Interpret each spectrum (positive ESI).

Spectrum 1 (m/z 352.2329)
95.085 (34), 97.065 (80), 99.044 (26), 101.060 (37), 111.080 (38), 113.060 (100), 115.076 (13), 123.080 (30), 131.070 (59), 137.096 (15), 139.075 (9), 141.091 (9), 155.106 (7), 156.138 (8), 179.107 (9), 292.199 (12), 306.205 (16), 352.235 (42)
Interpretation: Ion C16H34NO7+, likely [M+NH4]+ of C16H30O7; structure open. tR 4.3 min.
Assigned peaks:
95.085 C7H11+
97.065 C6H9O+
99.044 C5H7O2+
101.060 C5H9O2+
111.080 C7H11O+
113.060 C6H9O2+
115.076 C6H11O2+
123.080 C8H11O+
131.070 C6H11O3+
137.096 C9H13O+
139.075 C8H11O2+
141.091 C8H13O2+
155.106 C9H15O2+
156.138 C9H18NO+
179.107 C11H15O2+
352.235 C16H34NO7+ precursor

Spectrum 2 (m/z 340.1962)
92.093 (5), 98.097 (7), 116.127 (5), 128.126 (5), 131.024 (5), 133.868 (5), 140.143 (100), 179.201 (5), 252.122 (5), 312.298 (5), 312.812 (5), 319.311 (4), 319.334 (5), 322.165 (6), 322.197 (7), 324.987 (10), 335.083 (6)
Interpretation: Tentative composition C14H30NO8+. Another ion of the same compound would help confirm this. tR 4.7 min.
Assigned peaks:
252.122 C13H18NO4+ loss of CH12O4

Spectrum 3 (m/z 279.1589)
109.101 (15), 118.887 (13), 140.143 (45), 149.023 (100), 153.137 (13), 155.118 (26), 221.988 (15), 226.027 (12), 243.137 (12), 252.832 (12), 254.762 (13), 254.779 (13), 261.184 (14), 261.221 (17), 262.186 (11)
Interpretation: Ion C16H23O4+, likely [M+H]+ of C16H22O4; structure open. tR 3.8 min.

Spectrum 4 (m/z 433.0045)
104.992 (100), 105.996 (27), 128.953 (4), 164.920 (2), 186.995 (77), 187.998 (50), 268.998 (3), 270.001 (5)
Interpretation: Reads as salt cluster ion (C10H15O10Na6+). tR 3.4 min.

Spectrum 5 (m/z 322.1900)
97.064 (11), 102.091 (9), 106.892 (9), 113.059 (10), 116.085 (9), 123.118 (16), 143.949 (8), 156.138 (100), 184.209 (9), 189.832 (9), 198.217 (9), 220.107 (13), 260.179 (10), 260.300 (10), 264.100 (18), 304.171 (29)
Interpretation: Formula candidates: C20H24N3O+, score 0.12. Small ions: 156.138 C9H18NO+, 102.091 C5H12NO+. tR 4.9 min.

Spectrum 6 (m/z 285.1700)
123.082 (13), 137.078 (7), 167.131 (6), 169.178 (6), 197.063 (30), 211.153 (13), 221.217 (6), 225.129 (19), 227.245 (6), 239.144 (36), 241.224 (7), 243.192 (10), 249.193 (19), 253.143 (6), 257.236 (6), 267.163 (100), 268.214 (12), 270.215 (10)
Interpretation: Tentative composition C15H25O5+. Some main peaks are unassigned, so the spectrum may be mixed. tR 4.8 min.

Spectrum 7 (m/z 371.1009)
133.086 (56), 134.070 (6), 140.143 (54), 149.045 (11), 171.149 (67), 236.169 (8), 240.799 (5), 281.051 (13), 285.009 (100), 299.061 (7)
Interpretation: Small ions: 140.143 C9H18N+, 133.086 C6H13O3+. tR 3.8 min.

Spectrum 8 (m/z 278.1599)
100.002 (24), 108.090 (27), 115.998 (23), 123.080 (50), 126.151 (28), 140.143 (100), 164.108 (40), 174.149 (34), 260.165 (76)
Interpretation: Small ions: 174.149 C9H20NO2+, 164.108 C10H14NO+, 140.143 C9H18N+. tR 4.4 min.

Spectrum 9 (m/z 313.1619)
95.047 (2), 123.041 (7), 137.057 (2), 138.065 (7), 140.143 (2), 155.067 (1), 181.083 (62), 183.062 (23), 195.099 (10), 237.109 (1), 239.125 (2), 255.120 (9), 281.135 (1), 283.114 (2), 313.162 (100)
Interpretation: Ion C14H26NaO6+, likely [M+Na]+ of C14H26O6; structure open. tR 4.2 min.
Assigned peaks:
123.041 C5H8NaO2+
181.083 C8H14NaO3+
183.062 C7H12NaO4+
195.099 C9H16NaO3+
255.120 C11H20NaO5+ loss of C3H6O
313.162 C14H26NaO6+ precursor

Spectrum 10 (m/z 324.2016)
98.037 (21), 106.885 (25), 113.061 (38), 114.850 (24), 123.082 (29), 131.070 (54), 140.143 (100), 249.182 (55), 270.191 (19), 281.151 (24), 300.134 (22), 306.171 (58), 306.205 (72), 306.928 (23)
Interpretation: Small ions: 140.143 C9H18N+, 131.070 C6H11O3+. tR 4.7 min.

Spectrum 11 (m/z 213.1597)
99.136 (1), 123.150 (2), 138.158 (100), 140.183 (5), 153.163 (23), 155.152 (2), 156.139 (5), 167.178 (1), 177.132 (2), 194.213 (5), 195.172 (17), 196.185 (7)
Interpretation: Tentative composition C11H21N2O2+. A better scan would help confirm this. Some main peaks are unassigned, so the spectrum may be mixed. tR 3.9 min.

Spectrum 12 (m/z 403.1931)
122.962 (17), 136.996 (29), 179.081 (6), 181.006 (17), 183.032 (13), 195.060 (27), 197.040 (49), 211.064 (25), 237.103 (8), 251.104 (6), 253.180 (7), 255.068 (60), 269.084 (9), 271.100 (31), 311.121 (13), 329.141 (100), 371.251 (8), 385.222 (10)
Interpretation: Tentative composition C21H25F2N4O2+. tR 4.6 min.
Assigned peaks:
179.081 C9H11N2O2+
195.060 C14H8F+
271.100 C11H13F2N4O2+
329.141 C17H18FN4O2+ loss of C4H7F

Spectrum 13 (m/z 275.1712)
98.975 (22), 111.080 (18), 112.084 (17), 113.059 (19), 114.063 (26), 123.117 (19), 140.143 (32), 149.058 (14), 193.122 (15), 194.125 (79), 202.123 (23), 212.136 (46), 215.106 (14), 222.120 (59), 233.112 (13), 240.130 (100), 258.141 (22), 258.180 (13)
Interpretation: Small ions: 140.143 C9H18N+, 123.117 C9H15+. tR 4.2 min.

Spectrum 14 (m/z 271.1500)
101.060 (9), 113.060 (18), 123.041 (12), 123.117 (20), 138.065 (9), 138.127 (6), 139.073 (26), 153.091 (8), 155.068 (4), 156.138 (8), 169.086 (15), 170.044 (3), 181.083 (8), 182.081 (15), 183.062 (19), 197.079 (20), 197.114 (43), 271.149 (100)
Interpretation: Small ions: 101.060 C5H9O2+. tR 4.5 min.

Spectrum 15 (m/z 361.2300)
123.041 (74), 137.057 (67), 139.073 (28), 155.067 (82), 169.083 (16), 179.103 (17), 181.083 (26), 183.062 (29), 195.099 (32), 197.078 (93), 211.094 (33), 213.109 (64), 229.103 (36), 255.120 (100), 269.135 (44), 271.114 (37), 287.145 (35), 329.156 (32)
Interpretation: No annotation. tR 4.7 min.

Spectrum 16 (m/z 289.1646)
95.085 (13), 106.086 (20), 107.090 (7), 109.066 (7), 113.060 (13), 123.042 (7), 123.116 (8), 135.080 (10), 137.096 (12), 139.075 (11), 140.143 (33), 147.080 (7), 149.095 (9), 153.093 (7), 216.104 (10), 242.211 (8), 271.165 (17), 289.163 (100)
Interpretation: Small ions: 140.143 C9H18N+, 137.096 C9H13O+, 113.060 C6H9O2+, 106.086 C4H12NO2+, 95.085 C7H11+. tR 4.4 min.

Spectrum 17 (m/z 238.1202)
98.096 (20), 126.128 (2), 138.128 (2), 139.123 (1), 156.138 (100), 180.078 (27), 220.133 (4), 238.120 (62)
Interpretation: Formula candidates: C9H21NO4P+, score 0.24. Small ions: 156.138 C9H18NO+, 98.096 C6H12N+. tR 4.9 min.

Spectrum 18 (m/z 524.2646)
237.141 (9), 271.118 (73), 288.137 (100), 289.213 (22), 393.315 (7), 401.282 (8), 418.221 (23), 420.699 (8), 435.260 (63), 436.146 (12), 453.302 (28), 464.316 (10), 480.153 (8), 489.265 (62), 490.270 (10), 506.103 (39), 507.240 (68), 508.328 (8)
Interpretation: Tentative composition C31H34N5O3+. tR 3.6 min.

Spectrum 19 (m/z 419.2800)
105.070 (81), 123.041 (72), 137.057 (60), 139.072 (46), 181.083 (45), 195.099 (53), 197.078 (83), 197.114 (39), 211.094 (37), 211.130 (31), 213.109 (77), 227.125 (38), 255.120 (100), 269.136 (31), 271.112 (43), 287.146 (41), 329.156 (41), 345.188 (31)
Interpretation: Small ions: 105.070 C8H9+. tR 5.0 min.

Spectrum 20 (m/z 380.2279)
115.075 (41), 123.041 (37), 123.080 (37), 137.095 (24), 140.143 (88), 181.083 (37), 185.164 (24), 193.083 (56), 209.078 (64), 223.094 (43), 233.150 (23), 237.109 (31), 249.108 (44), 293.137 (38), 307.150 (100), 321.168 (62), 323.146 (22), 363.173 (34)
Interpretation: Small ions: 140.143 C9H18N+, 123.080 C8H11O+, 115.075 C6H11O2+. tR 4.9 min.

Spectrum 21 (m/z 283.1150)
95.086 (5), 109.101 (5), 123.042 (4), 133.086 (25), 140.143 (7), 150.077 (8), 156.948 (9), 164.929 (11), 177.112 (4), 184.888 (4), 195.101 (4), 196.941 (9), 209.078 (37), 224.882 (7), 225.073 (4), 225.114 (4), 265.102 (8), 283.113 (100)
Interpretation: Small ions: 150.077 C6H8N5+, 109.101 C8H13+, 95.086 C7H11+. tR 3.5 min.

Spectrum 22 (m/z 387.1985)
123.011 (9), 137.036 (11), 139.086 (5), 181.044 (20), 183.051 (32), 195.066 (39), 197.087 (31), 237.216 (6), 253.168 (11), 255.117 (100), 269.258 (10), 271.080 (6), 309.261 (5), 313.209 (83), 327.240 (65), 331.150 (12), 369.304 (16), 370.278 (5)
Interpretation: Tentative composition C17H32NaO8+. A better scan would help confirm this. Some main peaks are unassigned, so the spectrum may be mixed. tR 5.1 min.

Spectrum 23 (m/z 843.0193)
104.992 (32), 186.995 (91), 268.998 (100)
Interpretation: Reads as salt cluster ion (C20H30O20Na11+). tR 3.3 min.

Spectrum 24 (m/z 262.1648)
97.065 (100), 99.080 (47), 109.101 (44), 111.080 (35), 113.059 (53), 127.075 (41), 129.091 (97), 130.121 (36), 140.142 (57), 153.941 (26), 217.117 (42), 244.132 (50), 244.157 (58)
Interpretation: Tentative composition C12H24NO5+. tR 4.5 min.
Assigned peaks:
97.065 C6H9O+
99.080 C6H11O+
109.101 C8H13+
111.080 C7H11O+
113.059 C6H9O2+
127.075 C7H11O2+
129.091 C7H13O2+
140.142 C9H18N+

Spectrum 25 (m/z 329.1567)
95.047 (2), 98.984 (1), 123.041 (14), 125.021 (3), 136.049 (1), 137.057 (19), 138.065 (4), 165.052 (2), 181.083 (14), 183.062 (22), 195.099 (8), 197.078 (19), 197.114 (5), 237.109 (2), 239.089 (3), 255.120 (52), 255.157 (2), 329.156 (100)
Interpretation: Formula candidates: C14H26NaO7+, score 0.15. tR 4.5 min.

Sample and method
Organism: Homo sapiens
Acquired on: LTQ Orbitrap Velos
Run details: time: 0 h; method: lipidomics, positive mode, LTQ Orbitrap Velos, HSS T3 column; material: primary human airway epithelial cells; treatment: icMERS-CoV infection; extract: MPLEx chloroform/methanol, organic phase
Title: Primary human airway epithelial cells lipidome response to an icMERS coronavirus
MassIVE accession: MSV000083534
